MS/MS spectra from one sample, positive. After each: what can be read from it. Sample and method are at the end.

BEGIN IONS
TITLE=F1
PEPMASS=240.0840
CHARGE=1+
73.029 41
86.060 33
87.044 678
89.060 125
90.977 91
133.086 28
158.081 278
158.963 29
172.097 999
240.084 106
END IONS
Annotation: Best ion formula, uncertain: C9H15NNaO5+. This ion alone may not settle the call. Confidence 0.86. Observed at 9.3 min.
Peak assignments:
  240.084: precursor
  172.097: C8H14NO3+ (loss of CHNaO2)
  158.081: C7H12NO3+ (loss of C2H3NaO2)
  89.060: C4H9O2+ (loss of C5H6NNaO3)
  87.044: C4H7O2+ (loss of C5H8NNaO3)
  73.029: C3H5O2+ (loss of C6H10NNaO3)

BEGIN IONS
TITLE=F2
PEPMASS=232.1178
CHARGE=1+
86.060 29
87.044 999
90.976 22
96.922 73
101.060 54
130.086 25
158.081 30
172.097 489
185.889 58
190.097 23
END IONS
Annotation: Tentatively 2-[acetyl(2-acetyloxyethyl)amino]ethyl acetate, CC(=O)OCCN(CCOC(C)=O)C(C)=O (C10H17NO5, [M+H]+). Class: Carboxylic acids and derivatives. Confidence 0.50. Observed at 9.3 min.
Candidates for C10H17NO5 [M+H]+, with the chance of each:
  2-[acetyl(2-acetyloxyethyl)amino]ethyl acetate, CC(=O)OCCN(CCOC(C)=O)C(C)=O, p=50%
  something else, p=50%
Peak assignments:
  172.097: C8H14NO3+ (loss of C2H4O2)
  101.060: C5H9O2+ (loss of C5H9NO3)
  87.044: C4H7O2+ (loss of C6H11NO3)

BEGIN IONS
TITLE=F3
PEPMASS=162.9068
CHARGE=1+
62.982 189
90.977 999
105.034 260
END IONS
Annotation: Reads as inorganic or metal-containing ion. This scan alone may not settle the call. Confidence 0.75. Observed at 9.3 min.

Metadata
Species: Mus musculus
Instrument: Q Exactive
Study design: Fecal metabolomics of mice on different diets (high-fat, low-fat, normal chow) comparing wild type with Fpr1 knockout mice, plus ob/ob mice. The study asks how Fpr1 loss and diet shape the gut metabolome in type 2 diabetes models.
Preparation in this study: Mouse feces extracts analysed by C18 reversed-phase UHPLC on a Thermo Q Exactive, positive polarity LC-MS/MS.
Medium: normal chow diet
Genotype: wild type
Material: feces
Data set: SEED - Fpr1
